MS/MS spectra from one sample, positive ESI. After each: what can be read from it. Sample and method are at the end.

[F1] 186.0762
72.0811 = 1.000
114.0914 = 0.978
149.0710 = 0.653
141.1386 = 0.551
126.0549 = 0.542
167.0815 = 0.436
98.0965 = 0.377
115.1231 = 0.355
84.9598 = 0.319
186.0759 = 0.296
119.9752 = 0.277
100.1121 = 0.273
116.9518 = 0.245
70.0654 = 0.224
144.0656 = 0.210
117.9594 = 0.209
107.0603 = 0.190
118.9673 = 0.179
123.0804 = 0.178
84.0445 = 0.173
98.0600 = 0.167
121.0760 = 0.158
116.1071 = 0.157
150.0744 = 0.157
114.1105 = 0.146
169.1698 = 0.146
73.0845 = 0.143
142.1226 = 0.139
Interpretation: Tentative composition C8H12NO4+. It comes off at 4.3 min.

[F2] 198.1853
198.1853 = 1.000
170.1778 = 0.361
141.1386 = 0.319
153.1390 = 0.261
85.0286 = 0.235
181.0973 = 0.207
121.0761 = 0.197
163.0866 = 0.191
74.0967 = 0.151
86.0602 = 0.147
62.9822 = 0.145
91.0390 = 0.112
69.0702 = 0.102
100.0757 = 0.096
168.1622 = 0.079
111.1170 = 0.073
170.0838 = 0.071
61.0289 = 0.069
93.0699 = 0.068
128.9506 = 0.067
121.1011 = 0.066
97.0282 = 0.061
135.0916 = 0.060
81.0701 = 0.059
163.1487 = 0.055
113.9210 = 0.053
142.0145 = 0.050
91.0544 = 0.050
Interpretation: The ion is C12H24NO+. This scan alone may not settle the call. Some main peaks are unassigned, so the spectrum may be mixed. It comes off at 4.6 min.

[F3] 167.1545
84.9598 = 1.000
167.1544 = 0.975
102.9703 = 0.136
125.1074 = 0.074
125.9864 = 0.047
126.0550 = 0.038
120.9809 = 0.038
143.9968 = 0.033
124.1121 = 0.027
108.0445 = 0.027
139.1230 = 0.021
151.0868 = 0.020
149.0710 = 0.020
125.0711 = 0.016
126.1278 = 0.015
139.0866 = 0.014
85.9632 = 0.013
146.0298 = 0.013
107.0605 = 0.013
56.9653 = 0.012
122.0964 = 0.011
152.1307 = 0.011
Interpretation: Tentative composition C10H19N2+. This spectrum alone may not be enough to confirm it. Some main peaks are unassigned, so the spectrum may be mixed. It comes off at 4.5 min.

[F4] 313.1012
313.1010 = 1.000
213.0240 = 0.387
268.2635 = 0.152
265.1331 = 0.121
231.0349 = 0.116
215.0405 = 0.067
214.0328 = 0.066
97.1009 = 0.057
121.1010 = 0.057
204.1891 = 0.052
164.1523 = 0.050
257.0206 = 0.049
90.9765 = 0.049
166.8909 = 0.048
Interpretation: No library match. Formula: undetermined. Fragments with one fitting formula: 121.1010 C9H13+, 97.1009 C7H13+. It comes off at 4.5 min.

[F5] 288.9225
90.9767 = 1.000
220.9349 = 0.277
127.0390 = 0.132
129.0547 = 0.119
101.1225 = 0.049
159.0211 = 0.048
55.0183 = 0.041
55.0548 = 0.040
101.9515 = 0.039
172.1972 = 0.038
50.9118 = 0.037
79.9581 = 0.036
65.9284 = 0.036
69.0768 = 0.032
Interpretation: Reads as inorganic or metal-containing ion. Estimated probability 0.80. It comes off at 4.4 min.

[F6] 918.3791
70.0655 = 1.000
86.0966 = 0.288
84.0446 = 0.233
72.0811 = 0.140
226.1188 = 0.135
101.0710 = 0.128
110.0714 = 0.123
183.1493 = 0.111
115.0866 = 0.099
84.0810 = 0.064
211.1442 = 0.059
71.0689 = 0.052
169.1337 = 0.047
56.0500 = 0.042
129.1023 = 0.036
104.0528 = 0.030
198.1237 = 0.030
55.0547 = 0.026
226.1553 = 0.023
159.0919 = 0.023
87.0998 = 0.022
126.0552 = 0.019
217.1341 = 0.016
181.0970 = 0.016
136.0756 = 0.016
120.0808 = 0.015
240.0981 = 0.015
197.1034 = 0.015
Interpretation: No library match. Formula: undetermined. Fragments with one fitting formula: 115.0866 C5H11N2O+, 110.0714 C5H8N3+, 101.0710 C4H9N2O+, 86.0966 C5H12N+, 84.0810 C5H10N+, 84.0446 C4H6NO+, 72.0811 C4H10N+, 70.0655 C4H8N+. It comes off at 4.4 min.

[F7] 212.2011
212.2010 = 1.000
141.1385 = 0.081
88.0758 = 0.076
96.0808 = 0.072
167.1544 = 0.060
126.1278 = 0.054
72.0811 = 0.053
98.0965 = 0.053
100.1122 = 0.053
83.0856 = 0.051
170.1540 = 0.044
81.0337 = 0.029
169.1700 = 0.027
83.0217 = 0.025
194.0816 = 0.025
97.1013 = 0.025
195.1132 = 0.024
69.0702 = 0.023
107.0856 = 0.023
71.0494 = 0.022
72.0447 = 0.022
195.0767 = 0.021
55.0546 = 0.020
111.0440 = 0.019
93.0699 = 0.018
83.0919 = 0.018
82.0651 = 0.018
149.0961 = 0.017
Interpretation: Tentative composition C13H26NO+. Estimated probability 0.90. It comes off at 4.4 min.
Annotated peaks: 55.0546 C4H7+ | 69.0702 C5H9+ | 71.0494 C4H7O+ | 72.0447 C3H6NO+ | 72.0811 C4H10N+ | 81.0337 C5H5O+ | 82.0651 C5H8N+ | 83.0856 C6H11+ | 88.0758 C4H10NO+ | 93.0699 C7H9+ | 96.0808 C6H10N+ | 97.1013 C7H13+ | 98.0965 C6H12N+ | 100.1122 C6H14N+ | 107.0856 C8H11+ | 126.1278 C8H16N+ loss of C5H10O | 170.1540 C10H20NO+ loss of C3H6 | 212.2010 C13H26NO+ (precursor)

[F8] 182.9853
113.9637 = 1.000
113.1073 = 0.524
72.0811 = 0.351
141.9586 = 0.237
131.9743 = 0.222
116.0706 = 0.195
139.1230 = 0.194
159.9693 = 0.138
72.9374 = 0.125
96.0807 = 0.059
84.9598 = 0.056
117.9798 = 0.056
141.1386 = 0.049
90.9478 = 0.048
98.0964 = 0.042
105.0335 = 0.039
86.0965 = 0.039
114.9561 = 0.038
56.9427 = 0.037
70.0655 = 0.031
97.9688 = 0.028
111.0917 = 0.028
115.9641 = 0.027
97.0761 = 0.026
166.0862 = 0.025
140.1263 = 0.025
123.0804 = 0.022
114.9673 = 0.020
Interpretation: Reads as inorganic or metal-containing ion. Estimated probability 0.80. It comes off at 4.6 min.

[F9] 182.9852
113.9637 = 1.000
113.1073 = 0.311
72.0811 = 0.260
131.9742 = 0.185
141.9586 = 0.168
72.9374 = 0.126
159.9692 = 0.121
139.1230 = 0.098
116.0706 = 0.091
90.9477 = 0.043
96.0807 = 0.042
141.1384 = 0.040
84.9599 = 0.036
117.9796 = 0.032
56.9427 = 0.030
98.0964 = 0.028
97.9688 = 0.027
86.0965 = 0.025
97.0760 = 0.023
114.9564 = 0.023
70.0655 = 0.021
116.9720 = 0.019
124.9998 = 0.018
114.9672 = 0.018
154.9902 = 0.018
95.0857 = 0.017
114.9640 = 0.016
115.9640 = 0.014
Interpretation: Reads as inorganic or metal-containing ion. Estimated probability 0.80. It comes off at 4.3 min.

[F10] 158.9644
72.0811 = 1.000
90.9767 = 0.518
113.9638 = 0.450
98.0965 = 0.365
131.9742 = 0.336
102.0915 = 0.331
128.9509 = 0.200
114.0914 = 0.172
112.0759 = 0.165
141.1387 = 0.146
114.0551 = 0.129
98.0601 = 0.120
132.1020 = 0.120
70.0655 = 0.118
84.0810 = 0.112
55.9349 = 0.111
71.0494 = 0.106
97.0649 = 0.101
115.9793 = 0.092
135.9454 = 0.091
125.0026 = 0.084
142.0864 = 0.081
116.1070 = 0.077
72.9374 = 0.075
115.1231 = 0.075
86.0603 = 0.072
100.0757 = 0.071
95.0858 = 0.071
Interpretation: Reads as inorganic or metal-containing ion. This scan alone may not settle the call. Estimated probability 0.78. It comes off at 4.4 min.

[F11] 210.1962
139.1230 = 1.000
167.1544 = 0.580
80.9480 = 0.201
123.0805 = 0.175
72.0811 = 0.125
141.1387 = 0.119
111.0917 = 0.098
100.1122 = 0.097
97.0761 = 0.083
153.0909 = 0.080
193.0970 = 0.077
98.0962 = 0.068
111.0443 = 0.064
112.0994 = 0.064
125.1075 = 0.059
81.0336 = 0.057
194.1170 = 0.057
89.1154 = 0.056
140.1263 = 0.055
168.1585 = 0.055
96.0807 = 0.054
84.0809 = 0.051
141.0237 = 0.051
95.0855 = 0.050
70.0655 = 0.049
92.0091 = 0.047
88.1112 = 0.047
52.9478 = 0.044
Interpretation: Tentative composition C12H24N3+. Estimated probability 0.89. It comes off at 4.7 min.
Annotated peaks: 70.0655 C4H8N+ | 72.0811 C4H10N+ | 84.0809 C5H10N+ | 88.1112 C5H14N+ | 95.0855 C7H11+ | 96.0807 C6H10N+ | 97.0761 C5H9N2+ | 98.0962 C6H12N+ | 100.1122 C6H14N+ | 111.0917 C6H11N2+ loss of C6H13N | 125.1075 C7H13N2+ loss of C5H11N | 139.1230 C8H15N2+ loss of C4H9N | 141.1387 C8H17N2+ loss of C4H7N | 167.1544 C10H19N2+ loss of C2H5N

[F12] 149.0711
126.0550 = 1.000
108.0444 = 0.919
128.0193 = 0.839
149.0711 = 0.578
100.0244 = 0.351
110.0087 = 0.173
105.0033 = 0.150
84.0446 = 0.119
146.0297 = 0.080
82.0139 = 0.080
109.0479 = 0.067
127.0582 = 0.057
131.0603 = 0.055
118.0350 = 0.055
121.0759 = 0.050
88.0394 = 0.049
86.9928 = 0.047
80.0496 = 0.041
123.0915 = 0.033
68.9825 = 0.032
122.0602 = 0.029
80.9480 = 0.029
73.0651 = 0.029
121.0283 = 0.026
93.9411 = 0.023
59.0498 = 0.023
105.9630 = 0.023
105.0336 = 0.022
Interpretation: Tentative composition C8H9N2O+. Some main peaks are unassigned, so the spectrum may be mixed. It comes off at 4.5 min.

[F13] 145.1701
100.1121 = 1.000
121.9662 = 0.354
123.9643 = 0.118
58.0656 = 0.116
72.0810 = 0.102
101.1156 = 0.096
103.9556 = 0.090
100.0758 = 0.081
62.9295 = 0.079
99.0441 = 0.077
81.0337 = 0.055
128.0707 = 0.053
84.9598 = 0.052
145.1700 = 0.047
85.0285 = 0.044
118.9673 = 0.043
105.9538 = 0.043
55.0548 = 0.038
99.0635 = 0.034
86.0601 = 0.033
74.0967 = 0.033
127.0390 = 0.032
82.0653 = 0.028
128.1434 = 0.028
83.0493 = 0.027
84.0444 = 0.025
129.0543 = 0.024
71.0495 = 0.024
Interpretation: Likely formula C8H20N2 ([M+H]+, ion C8H21N2+). Estimated probability 0.89. It comes off at 4.5 min.
Annotated peaks: 58.0656 C3H8N+ loss of C5H13N | 72.0810 C4H10N+ loss of C4H11N | 100.1121 C6H14N+ loss of C2H7N | 145.1700 C8H21N2+ (precursor)
Possible structures for C8H20N2 [M+H]+ (probability): N,N'-diethylbutane-1,4-diamine, CCNCCCCNCC 32% | other 68%

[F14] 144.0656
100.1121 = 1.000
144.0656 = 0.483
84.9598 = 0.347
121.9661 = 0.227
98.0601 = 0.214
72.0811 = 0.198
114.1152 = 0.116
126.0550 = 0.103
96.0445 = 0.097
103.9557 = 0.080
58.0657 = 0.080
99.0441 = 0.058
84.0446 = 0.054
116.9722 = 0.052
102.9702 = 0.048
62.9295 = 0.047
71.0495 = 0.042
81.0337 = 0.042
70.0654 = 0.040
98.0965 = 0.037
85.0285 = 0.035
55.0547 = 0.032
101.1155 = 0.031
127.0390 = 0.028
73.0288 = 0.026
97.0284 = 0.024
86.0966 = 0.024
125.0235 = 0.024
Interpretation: The ion is C6H10NO3+. Another ion of the same compound would help confirm this. Some main peaks are unassigned, so the spectrum may be mixed. It comes off at 4.6 min.

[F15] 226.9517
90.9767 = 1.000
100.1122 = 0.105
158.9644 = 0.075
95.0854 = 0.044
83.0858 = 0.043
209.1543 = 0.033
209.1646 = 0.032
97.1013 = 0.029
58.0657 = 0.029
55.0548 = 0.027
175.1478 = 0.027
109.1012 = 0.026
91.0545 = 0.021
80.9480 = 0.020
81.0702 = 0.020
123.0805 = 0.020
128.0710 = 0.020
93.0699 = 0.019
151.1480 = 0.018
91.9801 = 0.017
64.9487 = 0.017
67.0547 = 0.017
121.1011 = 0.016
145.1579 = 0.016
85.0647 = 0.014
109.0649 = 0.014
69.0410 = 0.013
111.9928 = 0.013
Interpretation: Probably not a sample metabolite as such: salt cluster ion, C3H3O6Na4+. Estimated probability 0.97. It comes off at 4.5 min.

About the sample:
Organism: Homo sapiens
Mass spectrometer: Q Exactive
Material: human milk
